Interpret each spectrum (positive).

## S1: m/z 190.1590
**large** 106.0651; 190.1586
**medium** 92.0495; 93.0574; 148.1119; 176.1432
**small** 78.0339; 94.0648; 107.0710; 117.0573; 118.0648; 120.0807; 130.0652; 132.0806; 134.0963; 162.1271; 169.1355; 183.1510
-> Fragment formulas: 106.0651 C7H8N+, 92.0495 C6H6N+. Ion C13H20N+, likely [M+H]+ of C13H19N; structure open. Class: Pyridines and derivatives. Confidence 0.73. Observed at 6.4 min.
Chance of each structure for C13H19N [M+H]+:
- 3-oct-7-enylpyridine, C=CCCCCCCc1cccnc1, p=32%
- 2-oct-7-enylpyridine, C=CCCCCCCc1ccccn1, p=7%
- 3-(5-cyclopropylpentyl)pyridine, c1cncc(CCCCCC2CC2)c1, p=3%
- other, p=58%

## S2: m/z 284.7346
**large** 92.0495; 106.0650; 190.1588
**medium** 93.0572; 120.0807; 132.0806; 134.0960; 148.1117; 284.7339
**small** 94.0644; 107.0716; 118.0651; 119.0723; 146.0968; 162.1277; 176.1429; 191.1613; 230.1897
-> Unassigned. Observed at 6.4 min.

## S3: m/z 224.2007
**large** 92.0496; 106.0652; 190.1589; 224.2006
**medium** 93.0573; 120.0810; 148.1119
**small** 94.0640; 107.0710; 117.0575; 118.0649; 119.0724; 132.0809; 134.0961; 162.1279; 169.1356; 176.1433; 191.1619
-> Tentative formulas, best first: C14H26NO+ (66% of fragment height). The first would be C14H25NO as [M+H]+. If C14H26NO+: fragment formulas: 106.0652 C7H8N+, 92.0496 C6H6N+. Observed at 6.4 min.

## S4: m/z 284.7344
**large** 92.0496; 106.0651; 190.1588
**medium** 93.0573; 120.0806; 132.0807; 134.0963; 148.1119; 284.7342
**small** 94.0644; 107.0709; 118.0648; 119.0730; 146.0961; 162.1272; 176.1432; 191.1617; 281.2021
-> Unknown. Observed at 6.4 min.

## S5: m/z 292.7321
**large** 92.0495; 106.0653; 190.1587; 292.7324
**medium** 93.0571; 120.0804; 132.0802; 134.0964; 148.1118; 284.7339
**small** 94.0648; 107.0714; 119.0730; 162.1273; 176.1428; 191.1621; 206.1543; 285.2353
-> By mass alone: 92.0495 C6H6N+. Observed at 6.5 min.

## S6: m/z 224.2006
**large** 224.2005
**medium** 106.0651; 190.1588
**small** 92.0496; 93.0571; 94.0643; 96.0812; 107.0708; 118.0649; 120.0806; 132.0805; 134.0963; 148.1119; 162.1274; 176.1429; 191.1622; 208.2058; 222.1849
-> Composition C14H26NO+; not identified further. A better scan would help confirm this. Confidence 0.93. Observed at 6.5 min.

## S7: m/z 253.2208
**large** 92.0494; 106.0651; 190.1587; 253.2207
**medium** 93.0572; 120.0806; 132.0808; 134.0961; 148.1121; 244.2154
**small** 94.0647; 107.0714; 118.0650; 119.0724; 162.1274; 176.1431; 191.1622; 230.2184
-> Unassigned. Observed at 6.5 min.

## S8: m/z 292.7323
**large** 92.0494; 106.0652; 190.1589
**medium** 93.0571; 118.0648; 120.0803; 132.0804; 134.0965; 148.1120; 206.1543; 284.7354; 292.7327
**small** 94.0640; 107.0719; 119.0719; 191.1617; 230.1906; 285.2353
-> By mass alone: 92.0494 C6H6N+. Observed at 6.5 min.

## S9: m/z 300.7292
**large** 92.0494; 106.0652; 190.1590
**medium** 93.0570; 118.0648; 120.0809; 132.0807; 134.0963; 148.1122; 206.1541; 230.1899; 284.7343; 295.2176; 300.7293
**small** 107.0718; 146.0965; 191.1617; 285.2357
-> By mass alone: 92.0494 C6H6N+. Observed at 6.5 min.

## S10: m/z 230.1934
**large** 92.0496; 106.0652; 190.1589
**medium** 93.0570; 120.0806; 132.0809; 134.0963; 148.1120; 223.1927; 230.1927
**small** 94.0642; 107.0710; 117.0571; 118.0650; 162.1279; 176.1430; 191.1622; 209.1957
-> Unassigned. Observed at 6.5 min.

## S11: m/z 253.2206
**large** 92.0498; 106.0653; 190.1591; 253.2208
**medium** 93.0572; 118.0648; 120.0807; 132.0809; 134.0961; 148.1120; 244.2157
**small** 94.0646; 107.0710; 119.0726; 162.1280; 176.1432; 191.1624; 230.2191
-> Unknown. Observed at 6.5 min.

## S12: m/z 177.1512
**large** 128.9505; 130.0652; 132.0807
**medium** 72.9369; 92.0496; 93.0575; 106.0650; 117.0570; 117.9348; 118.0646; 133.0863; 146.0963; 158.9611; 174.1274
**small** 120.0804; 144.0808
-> By mass alone: 106.0650 C7H8N+. Observed at 6.5 min.

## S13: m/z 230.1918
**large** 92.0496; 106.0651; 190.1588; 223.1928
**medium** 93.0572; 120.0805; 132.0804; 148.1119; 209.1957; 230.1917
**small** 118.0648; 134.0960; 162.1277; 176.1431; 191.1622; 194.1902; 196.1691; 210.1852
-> Composition C16H24N+; not identified further. A better scan would help confirm this. Confidence 0.95. Observed at 6.5 min.

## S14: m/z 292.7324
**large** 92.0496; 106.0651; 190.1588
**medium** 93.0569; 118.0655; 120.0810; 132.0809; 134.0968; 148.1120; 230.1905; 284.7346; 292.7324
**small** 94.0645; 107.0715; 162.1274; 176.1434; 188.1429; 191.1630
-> By mass alone: 92.0496 C6H6N+. Observed at 6.5 min.

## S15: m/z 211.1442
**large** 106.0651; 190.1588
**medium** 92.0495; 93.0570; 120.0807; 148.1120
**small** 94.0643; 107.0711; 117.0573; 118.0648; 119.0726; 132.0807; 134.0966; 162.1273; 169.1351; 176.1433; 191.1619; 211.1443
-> Ion C11H19N2O2+, likely [M+H]+ of C11H18N2O2; structure open. Confidence 0.85. Observed at 6.5 min.

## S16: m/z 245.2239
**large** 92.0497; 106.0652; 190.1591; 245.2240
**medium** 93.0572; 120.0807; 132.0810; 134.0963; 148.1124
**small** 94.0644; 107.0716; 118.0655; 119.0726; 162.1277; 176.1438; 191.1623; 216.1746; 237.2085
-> No annotation. Observed at 6.5 min.

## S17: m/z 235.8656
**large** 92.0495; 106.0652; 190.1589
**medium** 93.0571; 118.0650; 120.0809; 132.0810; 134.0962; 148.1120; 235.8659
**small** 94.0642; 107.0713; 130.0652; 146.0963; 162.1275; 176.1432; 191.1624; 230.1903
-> Unassigned. Observed at 6.6 min.

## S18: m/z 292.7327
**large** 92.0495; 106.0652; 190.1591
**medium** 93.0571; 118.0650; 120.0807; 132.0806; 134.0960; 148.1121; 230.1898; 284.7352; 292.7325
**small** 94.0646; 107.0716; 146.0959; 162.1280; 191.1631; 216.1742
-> By mass alone: 92.0495 C6H6N+. Observed at 6.6 min.

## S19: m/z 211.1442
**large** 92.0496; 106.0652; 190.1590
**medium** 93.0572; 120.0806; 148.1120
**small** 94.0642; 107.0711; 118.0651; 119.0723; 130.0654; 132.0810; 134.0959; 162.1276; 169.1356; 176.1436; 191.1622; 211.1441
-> Ion C11H19N2O2+, likely [M+H]+ of C11H18N2O2; structure open. Confidence 0.85. Observed at 6.6 min.

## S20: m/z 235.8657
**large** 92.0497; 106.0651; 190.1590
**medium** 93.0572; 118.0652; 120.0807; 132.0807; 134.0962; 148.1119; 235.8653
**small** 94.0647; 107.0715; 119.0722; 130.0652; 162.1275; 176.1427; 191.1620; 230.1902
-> Unassigned. Observed at 6.6 min.

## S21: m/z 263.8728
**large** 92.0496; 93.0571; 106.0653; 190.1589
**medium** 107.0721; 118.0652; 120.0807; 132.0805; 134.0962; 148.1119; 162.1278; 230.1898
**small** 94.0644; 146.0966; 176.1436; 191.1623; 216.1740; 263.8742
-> Not annotated. Observed at 6.6 min.

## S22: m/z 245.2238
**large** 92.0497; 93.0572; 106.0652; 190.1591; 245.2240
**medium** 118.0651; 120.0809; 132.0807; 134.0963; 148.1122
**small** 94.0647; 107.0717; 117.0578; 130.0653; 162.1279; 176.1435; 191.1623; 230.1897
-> No annotation. Observed at 6.6 min.

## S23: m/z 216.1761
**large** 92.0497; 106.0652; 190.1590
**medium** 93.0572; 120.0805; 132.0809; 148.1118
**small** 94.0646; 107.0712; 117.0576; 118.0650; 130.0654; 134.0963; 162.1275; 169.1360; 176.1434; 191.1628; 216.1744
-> Ion C15H22N+, likely [M+H]+ of C15H21N; structure open. Confidence 0.76. Observed at 6.6 min.

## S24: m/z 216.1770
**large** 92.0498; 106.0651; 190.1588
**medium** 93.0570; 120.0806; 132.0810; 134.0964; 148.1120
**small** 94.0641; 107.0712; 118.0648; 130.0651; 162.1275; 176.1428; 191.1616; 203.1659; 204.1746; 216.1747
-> Ion C15H22N+, likely [M+H]+ of C15H21N; structure open. Confidence 0.76. Observed at 6.6 min.

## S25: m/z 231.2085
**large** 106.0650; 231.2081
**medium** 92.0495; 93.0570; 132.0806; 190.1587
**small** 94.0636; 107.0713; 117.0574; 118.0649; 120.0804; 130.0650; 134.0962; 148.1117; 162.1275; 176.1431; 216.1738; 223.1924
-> Unknown. Observed at 6.7 min.

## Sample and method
Organism: Xestospongia (sponge)
Setting: Solomon Islands
Extract: dichloromethane-methanol (1:1)
Material: frozen sponge tissue
Method: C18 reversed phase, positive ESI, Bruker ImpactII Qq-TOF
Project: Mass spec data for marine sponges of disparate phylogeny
